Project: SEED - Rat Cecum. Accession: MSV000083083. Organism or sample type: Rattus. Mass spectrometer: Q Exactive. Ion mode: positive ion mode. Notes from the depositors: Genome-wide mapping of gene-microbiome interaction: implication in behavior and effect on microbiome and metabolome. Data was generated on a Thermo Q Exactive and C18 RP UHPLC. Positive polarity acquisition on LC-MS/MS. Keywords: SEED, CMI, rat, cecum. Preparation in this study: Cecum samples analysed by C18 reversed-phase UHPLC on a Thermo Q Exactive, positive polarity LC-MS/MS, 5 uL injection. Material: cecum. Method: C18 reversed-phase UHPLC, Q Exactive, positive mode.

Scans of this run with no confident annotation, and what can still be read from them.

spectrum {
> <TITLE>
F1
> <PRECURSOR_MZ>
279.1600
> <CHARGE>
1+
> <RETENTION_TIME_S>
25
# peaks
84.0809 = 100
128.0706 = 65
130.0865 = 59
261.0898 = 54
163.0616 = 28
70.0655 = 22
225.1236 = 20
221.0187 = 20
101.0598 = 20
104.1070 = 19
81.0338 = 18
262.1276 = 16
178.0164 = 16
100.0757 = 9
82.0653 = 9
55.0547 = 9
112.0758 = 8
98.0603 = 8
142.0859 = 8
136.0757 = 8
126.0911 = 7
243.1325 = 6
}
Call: Best ion formula, uncertain: C17H19N4+. The call may need more than this one scan. Much of the strong signal is not assigned to this ion.

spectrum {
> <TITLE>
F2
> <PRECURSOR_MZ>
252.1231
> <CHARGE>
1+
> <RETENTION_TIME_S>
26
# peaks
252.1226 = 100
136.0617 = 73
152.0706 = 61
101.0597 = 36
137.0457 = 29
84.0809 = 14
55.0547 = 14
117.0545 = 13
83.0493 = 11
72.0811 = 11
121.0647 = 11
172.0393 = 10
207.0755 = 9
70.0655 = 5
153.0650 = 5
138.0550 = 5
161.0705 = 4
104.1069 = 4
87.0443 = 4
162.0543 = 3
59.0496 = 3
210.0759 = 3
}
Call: The ion is C13H18NO4+. Estimated probability 0.99.
Peaks:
  252.1226 C13H18NO4+ precursor
  210.0759 C10H12NO4+
  172.0393 C10H6NO2+
  162.0543 C9H8NO2+
  152.0706 C8H10NO2+
  138.0550 C7H8NO2+
  121.0647 C8H9O+
  117.0545 C5H9O3+
  104.1069 C5H14NO+
  101.0597 C5H9O2+
  87.0443 C4H7O2+
  84.0809 C5H10N+
  83.0493 C5H7O+
  72.0811 C4H10N+
  70.0655 C4H8N+
  59.0496 C3H7O+
  55.0547 C4H7+

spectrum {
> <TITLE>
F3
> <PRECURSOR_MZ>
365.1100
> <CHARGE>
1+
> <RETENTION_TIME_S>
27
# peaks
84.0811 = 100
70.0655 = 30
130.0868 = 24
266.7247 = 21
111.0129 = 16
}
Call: Fragments with one fitting formula: 130.0868 C6H12NO2+, 84.0811 C5H10N+, 70.0655 C4H8N+. Candidate ion formulas, none certain: C18H16F3N2O3+ (84% of fragment height); C21H15F2N2O2+ (84% of fragment height).

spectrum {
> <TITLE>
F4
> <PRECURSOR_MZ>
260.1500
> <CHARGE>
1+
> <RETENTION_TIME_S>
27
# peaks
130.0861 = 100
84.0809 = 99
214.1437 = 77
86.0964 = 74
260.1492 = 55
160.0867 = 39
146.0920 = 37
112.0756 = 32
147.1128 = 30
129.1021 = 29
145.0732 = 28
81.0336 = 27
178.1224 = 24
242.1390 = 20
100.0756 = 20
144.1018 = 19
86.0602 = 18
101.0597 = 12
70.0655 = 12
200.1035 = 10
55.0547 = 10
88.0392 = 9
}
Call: Best ion formula, uncertain: C12H22NO5+. Estimated probability 0.74.
Peaks:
  260.1492 C12H22NO5+ precursor
  242.1390 C12H20NO4+
  214.1437 C11H20NO3+
  178.1224 C11H16NO+
  144.1018 C7H14NO2+
  130.0861 C6H12NO2+
  112.0756 C6H10NO+
  101.0597 C5H9O2+
  100.0756 C5H10NO+
  88.0392 C3H6NO2+
  86.0964 C5H12N+
  86.0602 C4H8NO+
  84.0809 C5H10N+
  81.0336 C5H5O+
  70.0655 C4H8N+
  55.0547 C4H7+

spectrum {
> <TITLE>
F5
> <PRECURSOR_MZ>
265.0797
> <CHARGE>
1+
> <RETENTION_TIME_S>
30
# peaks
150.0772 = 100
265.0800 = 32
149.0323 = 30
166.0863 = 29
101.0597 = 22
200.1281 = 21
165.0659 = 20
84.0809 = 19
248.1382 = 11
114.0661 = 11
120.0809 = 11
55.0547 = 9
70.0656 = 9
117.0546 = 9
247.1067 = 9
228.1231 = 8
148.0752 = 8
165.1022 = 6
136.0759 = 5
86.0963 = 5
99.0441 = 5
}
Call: [M+Na]+ of C10H14N2O5, probably Thymidine, Cc1cn(C2CC(O)C(CO)O2)c(=O)[nH]c1=O. Estimated probability 0.82.
Structure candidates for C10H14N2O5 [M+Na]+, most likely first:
  Thymidine, Cc1cn(C2CC(O)C(CO)O2)c(=O)[nH]c1=O 0.82
  not listed 0.18
Peaks:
  265.0800 C10H14N2NaO5+ precursor
  166.0863 C9H12NO2+
  165.0659 C8H9N2O2+
  149.0323 C5H6N2NaO2+
  148.0752 C9H10NO+
  136.0759 C8H10NO+
  120.0809 C8H10N+
  117.0546 C5H9O3+ (piece *C1CC(O)C(CO)O1)
  101.0597 C5H9O2+
  99.0441 C5H7O2+
  86.0963 C5H12N+
  84.0809 C5H10N+
  70.0656 C4H8N+
  55.0547 C4H7+

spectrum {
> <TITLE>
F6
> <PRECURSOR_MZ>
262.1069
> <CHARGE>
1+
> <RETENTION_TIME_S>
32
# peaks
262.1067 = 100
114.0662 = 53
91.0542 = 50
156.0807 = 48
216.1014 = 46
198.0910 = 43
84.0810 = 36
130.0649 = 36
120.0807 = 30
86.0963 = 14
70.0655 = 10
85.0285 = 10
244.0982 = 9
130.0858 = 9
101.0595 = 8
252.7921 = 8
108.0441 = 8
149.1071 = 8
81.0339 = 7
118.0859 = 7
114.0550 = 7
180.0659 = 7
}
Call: Best ion formula, uncertain: C14H16NO4+. Estimated probability 0.78.
Structure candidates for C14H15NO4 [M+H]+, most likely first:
  CC(=O)C=CC(=O)NC(Cc1ccccc1)C(=O)O (in silico) 0.12
  not listed 0.88
Peaks:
  262.1067 C14H16NO4+ precursor
  216.1014 C13H14NO2+
  198.0910 C13H12NO+
  180.0659 C9H10NO3+
  156.0807 C11H10N+
  130.0858 C6H12NO2+
  130.0649 C9H8N+
  120.0807 C8H10N+
  114.0550 C5H8NO2+
  108.0441 C6H6NO+
  101.0595 C5H9O2+
  91.0542 C7H7+
  85.0285 C4H5O2+
  84.0810 C5H10N+
  81.0339 C5H5O+
  70.0655 C4H8N+

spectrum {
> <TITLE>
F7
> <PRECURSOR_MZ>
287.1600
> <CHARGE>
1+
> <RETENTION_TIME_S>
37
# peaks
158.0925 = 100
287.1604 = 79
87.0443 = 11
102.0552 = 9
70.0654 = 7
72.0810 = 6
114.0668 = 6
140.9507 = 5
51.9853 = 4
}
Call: Best ion formula, uncertain: C13H23N2O5+. A better scan would help confirm this.

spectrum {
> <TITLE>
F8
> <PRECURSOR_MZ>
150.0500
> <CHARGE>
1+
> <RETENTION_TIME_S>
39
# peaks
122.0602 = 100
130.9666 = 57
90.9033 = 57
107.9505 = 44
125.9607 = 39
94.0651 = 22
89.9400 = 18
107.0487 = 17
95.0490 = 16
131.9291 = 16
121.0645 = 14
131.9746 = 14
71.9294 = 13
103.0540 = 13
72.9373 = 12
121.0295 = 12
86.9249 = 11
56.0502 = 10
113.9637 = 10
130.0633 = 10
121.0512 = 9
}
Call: Fragments with one fitting formula: 103.0540 C8H7+.

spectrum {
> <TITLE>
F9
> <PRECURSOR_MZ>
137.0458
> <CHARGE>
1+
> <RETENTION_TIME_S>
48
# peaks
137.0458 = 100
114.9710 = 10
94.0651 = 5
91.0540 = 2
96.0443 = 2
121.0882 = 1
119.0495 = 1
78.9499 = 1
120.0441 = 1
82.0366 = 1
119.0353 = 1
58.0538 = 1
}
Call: The ion is C5H5N4O+.

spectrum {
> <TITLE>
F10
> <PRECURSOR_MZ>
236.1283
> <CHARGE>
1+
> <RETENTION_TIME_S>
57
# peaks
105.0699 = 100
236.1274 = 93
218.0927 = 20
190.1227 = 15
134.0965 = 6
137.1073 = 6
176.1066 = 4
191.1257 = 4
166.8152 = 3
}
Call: Likely formula C13H17NO3 ([M+H]+, ion C13H18NO3+). Estimated probability 0.84.
Peaks:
  236.1274 C13H18NO3+ precursor
  190.1227 C12H16NO+
  134.0965 C9H12N+
  105.0699 C8H9+

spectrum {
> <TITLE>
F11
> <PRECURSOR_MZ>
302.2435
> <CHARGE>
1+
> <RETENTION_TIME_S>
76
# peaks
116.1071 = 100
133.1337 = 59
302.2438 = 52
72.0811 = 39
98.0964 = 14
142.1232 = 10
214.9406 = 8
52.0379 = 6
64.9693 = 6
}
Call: Likely formula C15H31N3O3 ([M+H]+, ion C15H32N3O3+). Estimated probability 0.84.
Peaks:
  302.2438 C15H32N3O3+ precursor
  142.1232 C8H16NO+
  133.1337 C6H17N2O+
  116.1071 C6H14NO+
  98.0964 C6H12N+
  72.0811 C4H10N+

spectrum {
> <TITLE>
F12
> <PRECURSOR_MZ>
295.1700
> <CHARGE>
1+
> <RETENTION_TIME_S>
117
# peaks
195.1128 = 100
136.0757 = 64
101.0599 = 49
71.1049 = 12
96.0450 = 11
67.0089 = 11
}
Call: Fragments with one fitting formula: 101.0599 C5H9O2+.

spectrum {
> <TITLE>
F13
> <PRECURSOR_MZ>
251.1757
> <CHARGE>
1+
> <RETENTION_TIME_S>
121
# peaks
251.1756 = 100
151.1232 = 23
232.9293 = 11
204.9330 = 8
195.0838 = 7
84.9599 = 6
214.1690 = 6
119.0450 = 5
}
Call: The ion is C14H23N2O2+. A better scan would help confirm this.

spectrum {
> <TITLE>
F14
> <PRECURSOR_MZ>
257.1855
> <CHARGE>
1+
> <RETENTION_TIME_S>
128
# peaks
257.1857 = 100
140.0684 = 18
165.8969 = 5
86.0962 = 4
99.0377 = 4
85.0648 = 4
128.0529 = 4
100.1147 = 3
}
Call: Fragments with one fitting formula: 86.0962 C5H12N+, 85.0648 C5H9O+.

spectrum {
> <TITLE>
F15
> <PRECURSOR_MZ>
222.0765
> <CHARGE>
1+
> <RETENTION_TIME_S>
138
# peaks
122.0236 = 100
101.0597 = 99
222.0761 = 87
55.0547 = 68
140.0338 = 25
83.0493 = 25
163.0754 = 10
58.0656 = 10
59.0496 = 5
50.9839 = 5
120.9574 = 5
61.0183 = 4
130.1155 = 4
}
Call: Candidate ion formulas, none certain: C11H12NO4+ (85% of fragment height). The first would be C11H11NO4 as [M+H]+. If C11H12NO4+: fragments: 163.0754 C10H11O2+, 140.0338 C6H6NO3+, 122.0236 C6H4NO2+, 101.0597 C5H9O2+, 83.0493 C5H7O+, 59.0496 C3H7O+, 58.0656 C3H8N+, 55.0547 C4H7+.
